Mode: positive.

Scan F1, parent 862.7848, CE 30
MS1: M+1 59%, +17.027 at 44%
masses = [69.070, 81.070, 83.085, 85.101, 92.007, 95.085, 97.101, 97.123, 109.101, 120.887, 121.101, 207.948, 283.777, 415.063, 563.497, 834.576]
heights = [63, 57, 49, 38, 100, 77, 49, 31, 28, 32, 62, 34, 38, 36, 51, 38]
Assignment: Ion formula C54H104NO6+; adduct and structure open. Confidence 0.99. Eluted at 29.4 min.
Peak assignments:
- 121.101 C9H13+
- 109.101 C8H13+
- 97.101 C7H13+
- 95.085 C7H11+
- 85.101 C6H13+
- 83.085 C6H11+
- 81.070 C6H9+
- 69.070 C5H9+

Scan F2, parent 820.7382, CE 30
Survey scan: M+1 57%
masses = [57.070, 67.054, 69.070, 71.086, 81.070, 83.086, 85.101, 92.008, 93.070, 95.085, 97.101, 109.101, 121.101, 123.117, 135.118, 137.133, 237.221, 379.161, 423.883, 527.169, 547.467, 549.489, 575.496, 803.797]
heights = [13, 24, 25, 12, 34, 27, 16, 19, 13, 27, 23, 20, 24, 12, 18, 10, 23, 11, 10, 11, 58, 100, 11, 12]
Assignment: Ion formula C51H98NO6+; adduct and structure open. Confidence 1.00. Eluted at 28.9 min.
Peak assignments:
- 237.221 C16H29O+
- 137.133 C10H17+
- 123.117 C9H15+
- 121.101 C9H13+
- 109.101 C8H13+
- 97.101 C7H13+
- 95.085 C7H11+
- 93.070 C7H9+
- 85.101 C6H13+
- 83.086 C6H11+
- 81.070 C6H9+
- 71.086 C5H11+
- 69.070 C5H9+
- 67.054 C5H7+
- 57.070 C4H9+

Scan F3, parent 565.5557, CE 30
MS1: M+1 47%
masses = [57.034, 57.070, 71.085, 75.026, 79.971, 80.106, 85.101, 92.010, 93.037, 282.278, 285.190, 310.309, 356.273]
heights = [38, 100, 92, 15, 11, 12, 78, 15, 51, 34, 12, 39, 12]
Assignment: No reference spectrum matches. Ranked ion formulas (unconfirmed): C37H73O3+ 0.64. The first would be C37H72O3 as [M+H]+. If C37H73O3+: main product ions: 85.101 C6H13+, 71.085 C5H11+, 57.070 C4H9+, 57.034 C3H5O+. Eluted at 29.3 min.

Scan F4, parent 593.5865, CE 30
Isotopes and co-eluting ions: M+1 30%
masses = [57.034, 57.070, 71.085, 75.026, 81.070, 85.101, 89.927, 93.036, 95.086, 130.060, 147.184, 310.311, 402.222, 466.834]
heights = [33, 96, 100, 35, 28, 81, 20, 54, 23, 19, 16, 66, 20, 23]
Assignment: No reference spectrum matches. Ranked ion formulas (unconfirmed): C39H77O3+ 0.65. The first would be C39H76O3 as [M+H]+. If C39H77O3+: assigned ions: 95.086 C7H11+, 85.101 C6H13+, 81.070 C6H9+, 71.085 C5H11+, 57.070 C4H9+, 57.034 C3H5O+. Eluted at 29.0 min.

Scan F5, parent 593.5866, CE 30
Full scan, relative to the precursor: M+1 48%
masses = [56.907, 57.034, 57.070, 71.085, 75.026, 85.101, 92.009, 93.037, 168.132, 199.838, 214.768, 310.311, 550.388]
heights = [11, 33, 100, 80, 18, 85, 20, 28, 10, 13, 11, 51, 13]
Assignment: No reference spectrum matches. Ranked ion formulas (unconfirmed): C39H77O3+ 0.69. The first would be C39H76O3 as [M+H]+. If C39H77O3+: peaks explained: 85.101 C6H13+, 71.085 C5H11+, 57.070 C4H9+, 57.034 C3H5O+. Eluted at 29.3 min.

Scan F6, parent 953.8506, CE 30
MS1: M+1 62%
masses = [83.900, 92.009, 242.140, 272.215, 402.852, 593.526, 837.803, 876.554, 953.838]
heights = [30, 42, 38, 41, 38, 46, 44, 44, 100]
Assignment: Ion formula C60H114NaO6+; adduct and structure open. Another ion of the same compound would help confirm this. Eluted at 29.2 min.

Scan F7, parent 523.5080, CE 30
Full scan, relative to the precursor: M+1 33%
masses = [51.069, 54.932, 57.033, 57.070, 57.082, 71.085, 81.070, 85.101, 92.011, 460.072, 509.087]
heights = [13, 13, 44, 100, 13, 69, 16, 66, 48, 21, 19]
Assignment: Ion formula probably C34H67O3+. Confidence 0.62. Eluted at 29.0 min.
Peak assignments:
- 85.101 C6H13+
- 81.070 C6H9+
- 71.085 C5H11+
- 57.070 C4H9+
- 57.033 C3H5O+

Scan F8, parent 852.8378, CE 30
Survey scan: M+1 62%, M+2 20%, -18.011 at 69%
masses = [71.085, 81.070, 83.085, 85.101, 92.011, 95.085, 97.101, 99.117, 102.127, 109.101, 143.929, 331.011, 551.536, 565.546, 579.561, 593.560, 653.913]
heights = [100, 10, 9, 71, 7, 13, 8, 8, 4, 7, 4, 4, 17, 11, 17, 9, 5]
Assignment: Likely formula C54H106O5 ([M+NH4]+, ion C54H110NO5+). This scan alone may not settle the call. Confidence 0.72. Eluted at 29.0 min.
Peak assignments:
- 109.101 C8H13+
- 99.117 C7H15+
- 97.101 C7H13+
- 95.085 C7H11+
- 85.101 C6H13+
- 83.085 C6H11+
- 81.070 C6H9+
- 71.085 C5H11+

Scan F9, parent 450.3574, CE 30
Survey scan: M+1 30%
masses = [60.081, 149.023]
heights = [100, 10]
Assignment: Ion formula C27H48NO4+; adduct and structure open. This scan alone may not settle the call. Confidence 0.92. Eluted at 29.2 min.
Peak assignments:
- 149.023 C8H5O3+
- 60.081 C3H10N+

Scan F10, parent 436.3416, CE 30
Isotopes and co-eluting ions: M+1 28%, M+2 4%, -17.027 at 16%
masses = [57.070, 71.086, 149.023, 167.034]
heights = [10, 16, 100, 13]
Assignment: Likely formula C26H42O4 ([M+NH4]+, ion C26H46NO4+). Confidence 0.93. Eluted at 29.0 min.
Ranked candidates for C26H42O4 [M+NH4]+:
- 11% Dinonyl phthalate, CCCCCCCCCOC(=O)c1ccccc1C(=O)OCCCCCCCCC
- 5% Octyl decyl phthalate, CCCCCCCCCCOC(=O)c1ccccc1C(=O)OCCCCCCCC
- 4% 1-O-heptyl 2-O-undecyl benzene-1,2-dicarboxylate, CCCCCCCCCCCOC(=O)c1ccccc1C(=O)OCCCCCCC
- 3% bis(2-ethylheptyl) benzene-1,2-dicarboxylate, CCCCCC(CC)COC(=O)c1ccccc1C(=O)OCC(CC)CCCCC
- 77% something else
Peak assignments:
- 167.034 C8H7O4+
- 149.023 C8H5O3+
- 71.086 C5H11+
- 57.070 C4H9+

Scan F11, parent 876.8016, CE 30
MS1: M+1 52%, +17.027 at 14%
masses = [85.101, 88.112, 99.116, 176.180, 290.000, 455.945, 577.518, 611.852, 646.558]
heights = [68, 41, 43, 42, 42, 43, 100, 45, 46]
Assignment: Ion formula probably C55H106NO6+. Confidence 0.83. Eluted at 29.2 min.
Peak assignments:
- 577.518 C37H69O4+
- 99.116 C7H15+
- 85.101 C6H13+

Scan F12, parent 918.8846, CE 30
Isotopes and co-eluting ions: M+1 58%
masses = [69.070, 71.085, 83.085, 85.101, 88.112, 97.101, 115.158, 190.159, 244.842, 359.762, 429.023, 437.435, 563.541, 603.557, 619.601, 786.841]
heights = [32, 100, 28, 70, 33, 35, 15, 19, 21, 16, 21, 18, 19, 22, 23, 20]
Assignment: Ion formula probably C59H116NO5+. Confidence 0.81. Eluted at 29.1 min.
Peak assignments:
- 786.841 C54H108NO+
- 619.601 C41H79O3+
- 603.557 C39H73NO3+•
- 437.435 C29H57O2+
- 190.159 C13H20N+
- 97.101 C7H13+
- 85.101 C6H13+
- 83.085 C6H11+
- 71.085 C5H11+
- 69.070 C5H9+

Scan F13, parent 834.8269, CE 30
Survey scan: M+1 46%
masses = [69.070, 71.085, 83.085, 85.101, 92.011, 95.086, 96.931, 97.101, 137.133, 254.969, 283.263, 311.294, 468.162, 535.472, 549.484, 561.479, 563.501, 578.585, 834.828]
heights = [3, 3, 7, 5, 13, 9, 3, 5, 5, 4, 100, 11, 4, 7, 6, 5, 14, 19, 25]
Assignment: Ion formula probably C54H108NO4+. This scan alone may not settle the call. Confidence 0.81. Eluted at 29.0 min.
Peak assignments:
- 834.828 C54H108NO4+ (precursor)
- 578.585 C38H76NO2+
- 311.294 C20H39O2+
- 283.263 C18H35O2+
- 137.133 C10H17+
- 97.101 C7H13+
- 95.086 C7H11+
- 85.101 C6H13+
- 83.085 C6H11+

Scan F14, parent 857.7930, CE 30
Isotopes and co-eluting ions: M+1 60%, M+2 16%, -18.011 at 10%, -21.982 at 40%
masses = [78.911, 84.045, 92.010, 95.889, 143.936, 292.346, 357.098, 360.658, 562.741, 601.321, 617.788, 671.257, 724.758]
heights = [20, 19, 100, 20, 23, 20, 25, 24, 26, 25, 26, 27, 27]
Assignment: Ion formula probably C54H106NaO5+. Another ion of the same compound would help confirm this. Eluted at 28.9 min.

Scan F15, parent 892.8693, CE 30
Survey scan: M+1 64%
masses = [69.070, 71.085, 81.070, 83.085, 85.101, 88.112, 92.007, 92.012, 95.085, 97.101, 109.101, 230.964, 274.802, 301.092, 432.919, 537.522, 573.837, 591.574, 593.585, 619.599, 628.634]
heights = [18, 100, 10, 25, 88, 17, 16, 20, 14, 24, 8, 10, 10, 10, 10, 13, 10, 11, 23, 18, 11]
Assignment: Likely formula C57H110O5 ([M+NH4]+, ion C57H114NO5+). This scan alone may not settle the call. Confidence 0.77. Eluted at 29.2 min.
Peak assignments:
- 619.599 C41H79O3+
- 593.585 C39H77O3+
- 537.522 C35H69O3+
- 109.101 C8H13+
- 97.101 C7H13+
- 95.085 C7H11+
- 85.101 C6H13+
- 83.085 C6H11+
- 81.070 C6H9+
- 71.085 C5H11+
- 69.070 C5H9+

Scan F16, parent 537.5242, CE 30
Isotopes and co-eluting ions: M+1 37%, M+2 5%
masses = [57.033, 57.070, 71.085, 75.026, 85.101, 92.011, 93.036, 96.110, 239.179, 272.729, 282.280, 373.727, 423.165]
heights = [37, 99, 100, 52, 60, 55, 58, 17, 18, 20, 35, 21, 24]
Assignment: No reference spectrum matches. Ranked ion formulas (unconfirmed): C35H69O3+ 0.54. The first would be C35H68O3 as [M+H]+. If C35H69O3+: fragment formulas: 85.101 C6H13+, 71.085 C5H11+, 57.070 C4H9+, 57.033 C3H5O+. Eluted at 29.4 min.

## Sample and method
Sample origin: Mus musculus
Instrument: Thermo Q Exactive Orbitrap
Treatment: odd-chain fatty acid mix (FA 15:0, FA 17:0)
Genotype: wild type
Dose: 100 uM
Strain: 3T3-L1
Time: 96 h
Material: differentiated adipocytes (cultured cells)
Title: Quantifying acyl-chain diversity in isobaric compound lipids containing monomethyl branched-chain fatty acids
